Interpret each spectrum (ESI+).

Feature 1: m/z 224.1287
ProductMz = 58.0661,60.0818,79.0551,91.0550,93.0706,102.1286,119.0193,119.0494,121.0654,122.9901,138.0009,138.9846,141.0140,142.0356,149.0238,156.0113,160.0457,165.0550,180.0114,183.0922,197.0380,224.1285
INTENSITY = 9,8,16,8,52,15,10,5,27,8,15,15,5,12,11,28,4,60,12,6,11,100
annotation = C3H8N+,C3H10N+,C6H7+,C7H7+,C7H9+,-,-,C8H7O+,C8H9O+,-,-,-,-,-,-,-,-,C9H9O3+,-,-,-,C12H18NO3+ precursor
ID: Ion formula probably C12H18NO3+. RT 4 s.

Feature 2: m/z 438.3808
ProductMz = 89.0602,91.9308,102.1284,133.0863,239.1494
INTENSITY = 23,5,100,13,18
annotation = -,-,-,-,C10H23O6+
ID: Ion formula probably C23H52NO6+. Class: Organooxygen compounds. RT 90 s.

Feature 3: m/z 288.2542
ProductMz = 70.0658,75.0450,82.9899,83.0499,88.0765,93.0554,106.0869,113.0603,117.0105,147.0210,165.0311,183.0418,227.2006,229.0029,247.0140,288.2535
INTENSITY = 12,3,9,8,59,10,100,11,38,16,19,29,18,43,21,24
annotation = C4H8N+,-,-,C5H7O+,C4H10NO+,C3H9O3+,C4H12NO2+,C6H9O2+,-,-,-,-,C14H27O2+,-,-,C16H34NO3+ precursor
ID: Tentatively Lauryl diethanolamide, CCCCCCCCCCCC(=O)N(CCO)CCO or a related isomer (C16H33NO3, [M+H]+). Class: Fatty Acyls. RT 91 s.
Ranked candidates for C16H33NO3 [M+H]+: 57% Lauryl diethanolamide, CCCCCCCCCCCC(=O)N(CCO)CCO; 43% none of these

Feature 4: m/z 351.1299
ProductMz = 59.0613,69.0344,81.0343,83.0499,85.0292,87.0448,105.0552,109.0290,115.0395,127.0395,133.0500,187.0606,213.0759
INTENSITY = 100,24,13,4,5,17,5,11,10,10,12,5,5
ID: Ion formula probably C14H23O10+. This ion alone may not settle the call. Much of the strong signal is not assigned to this ion. RT 97 s.

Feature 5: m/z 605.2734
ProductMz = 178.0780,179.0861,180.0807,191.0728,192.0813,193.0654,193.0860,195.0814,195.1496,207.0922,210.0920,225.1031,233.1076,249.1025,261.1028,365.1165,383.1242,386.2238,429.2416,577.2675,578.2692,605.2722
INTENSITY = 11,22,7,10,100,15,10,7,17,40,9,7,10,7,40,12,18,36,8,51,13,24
annotation = -,C14H11+,C13H10N+,C11H11O3+,C14H10N+,C14H9O+,-,C14H11O+,C11H19N2O+,C14H11N2+,C14H12NO+,C14H13N2O+,C16H13N2+,-,C17H13N2O+,-,-,-,-,-,-,C31H37N6O7+ precursor
ID: [M+H]+ of C31H36N6O7; best candidate, uncertain: CCCCC1=NC2(CCCC2)C(=O)N1Cc1ccc(-c2ccccc2-c2nnn(C3OC(C(=O)O)C(O)C(O)C3O)n2)cc1. Class: Benzene and substituted derivatives. RT 99 s.
Ranked candidates for C31H36N6O7 [M+H]+: 68% CCCCC1=NC2(CCCC2)C(=O)N1Cc1ccc(-c2ccccc2-c2nnn(C3OC(C(=O)O)C(O)C(O)C3O)n2)cc1; 32% none of these

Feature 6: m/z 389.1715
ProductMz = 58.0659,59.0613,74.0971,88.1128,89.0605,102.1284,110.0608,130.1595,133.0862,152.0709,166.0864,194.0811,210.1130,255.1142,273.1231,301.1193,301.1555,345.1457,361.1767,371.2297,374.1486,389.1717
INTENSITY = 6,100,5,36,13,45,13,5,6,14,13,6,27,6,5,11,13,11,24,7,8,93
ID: Mass differences fit CO to 361.1767. Ranked ion formulas (unconfirmed): C20H25N2O6+ (score 0.89, explains 97%). If right, neutral C20H24N2O6, [M+H]+. If C20H25N2O6+: main product ions: 361.1767 C19H25N2O5+, 345.1457 C18H21N2O5+, 301.1555 C17H21N2O3+, 301.1193 C16H17N2O4+, 273.1231 C15H17N2O3+, 255.1142 C15H15N2O2+, 210.1130 C11H16NO3+, 194.0811 C10H12NO3+, 166.0864 C9H12NO2+, 152.0709 C8H10NO2+, 133.0862 C6H13O3+, 110.0608 C6H8NO+, 102.1284 C6H16N+, 89.0605 C4H9O2+, 88.1128 C5H14N+, 74.0971 C4H12N+, 59.0613 C2H7N2+, 58.0659 C3H8N+. RT 111 s.

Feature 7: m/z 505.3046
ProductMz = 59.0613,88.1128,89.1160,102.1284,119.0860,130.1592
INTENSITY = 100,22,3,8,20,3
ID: Fragments with one fitting formula: 119.0860 C9H11+, 102.1284 C6H16N+, 88.1128 C5H14N+, 59.0613 C2H7N2+. RT 117 s.

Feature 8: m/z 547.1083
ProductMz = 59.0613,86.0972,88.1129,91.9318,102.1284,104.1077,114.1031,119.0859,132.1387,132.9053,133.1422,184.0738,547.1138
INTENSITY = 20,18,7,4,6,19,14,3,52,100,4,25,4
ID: Fragments with one fitting formula: 132.1387 C7H18NO+, 104.1077 C5H14NO+, 102.1284 C6H16N+, 88.1129 C5H14N+, 86.0972 C5H12N+, 59.0613 C2H7N2+. Possible markers: 104.1077 (choline). RT 124 s.

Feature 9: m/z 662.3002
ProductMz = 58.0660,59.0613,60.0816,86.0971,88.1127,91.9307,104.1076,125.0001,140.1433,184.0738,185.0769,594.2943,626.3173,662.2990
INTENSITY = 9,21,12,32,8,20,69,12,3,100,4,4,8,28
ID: Fragments with one fitting formula: 104.1076 C5H14NO+, 88.1127 C5H14N+, 86.0971 C5H12N+, 60.0816 C3H10N+, 59.0613 C2H7N2+, 58.0660 C3H8N+. Possible markers: 104.1076 (choline). RT 124 s.

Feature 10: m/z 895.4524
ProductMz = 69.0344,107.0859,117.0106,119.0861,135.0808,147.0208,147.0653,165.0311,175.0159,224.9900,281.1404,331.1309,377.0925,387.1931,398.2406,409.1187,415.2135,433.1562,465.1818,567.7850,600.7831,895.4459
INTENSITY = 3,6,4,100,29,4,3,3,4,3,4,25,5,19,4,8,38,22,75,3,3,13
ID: Fragments with one fitting formula: 119.0861 C9H11+, 107.0859 C8H11+. RT 124 s.

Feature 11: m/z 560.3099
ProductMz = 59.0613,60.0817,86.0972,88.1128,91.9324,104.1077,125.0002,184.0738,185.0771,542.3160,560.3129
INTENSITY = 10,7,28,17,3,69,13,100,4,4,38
annotation = -,C3H10N+,C5H12N+,C5H14N+,-,C5H14NO+,-,-,-,-,C26H52KNO7P+ precursor
ID: A weak lead: LPC 18:1, C26H52NO7P, [M+K]+. RT 130 s.

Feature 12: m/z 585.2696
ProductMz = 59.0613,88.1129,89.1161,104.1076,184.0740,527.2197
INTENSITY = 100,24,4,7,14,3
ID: Fragments with one fitting formula: 104.1076 C5H14NO+, 88.1129 C5H14N+, 59.0613 C2H7N2+. RT 135 s.

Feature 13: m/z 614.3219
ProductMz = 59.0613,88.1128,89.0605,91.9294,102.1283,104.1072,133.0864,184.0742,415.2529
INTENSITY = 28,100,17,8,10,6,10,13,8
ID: Fragments with one fitting formula: 104.1072 C5H14NO+, 102.1283 C6H16N+, 89.0605 C4H9O2+, 88.1128 C5H14N+, 59.0613 C2H7N2+. Possible markers: 89.0605 (polyethylene glycol unit). RT 138 s.

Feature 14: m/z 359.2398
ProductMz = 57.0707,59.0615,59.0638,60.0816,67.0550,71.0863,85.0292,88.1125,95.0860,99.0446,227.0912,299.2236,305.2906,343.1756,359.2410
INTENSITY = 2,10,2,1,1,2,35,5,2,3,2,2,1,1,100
annotation = C4H9+,-,-,-,-,C5H11+,C4H5O2+,-,C7H11+,C5H7O2+,-,-,-,-,C17H36NaO6+ precursor
ID: C17H36NaO6+; most likely C17H36O6 as [M+Na]+. No structure assigned. Class: Organooxygen compounds. This ion alone may not settle the call. RT 138 s.

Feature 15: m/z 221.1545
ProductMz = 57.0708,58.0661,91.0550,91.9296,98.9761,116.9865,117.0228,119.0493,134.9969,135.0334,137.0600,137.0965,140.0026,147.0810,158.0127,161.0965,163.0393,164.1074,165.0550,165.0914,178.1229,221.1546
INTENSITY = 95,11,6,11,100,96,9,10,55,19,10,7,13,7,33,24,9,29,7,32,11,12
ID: C14H21O2+; most likely C14H20O2 as [M+H]+. No structure assigned. Much of the strong signal is not assigned to this ion. RT 160 s.

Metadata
Organism or sample type: Homo sapiens
Instrument: Q-Exactive
Preparation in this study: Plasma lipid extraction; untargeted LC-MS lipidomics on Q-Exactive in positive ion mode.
Clinical group: normal control
Method: positive mode LC-MS, Q-Exactive
Material: plasma
Data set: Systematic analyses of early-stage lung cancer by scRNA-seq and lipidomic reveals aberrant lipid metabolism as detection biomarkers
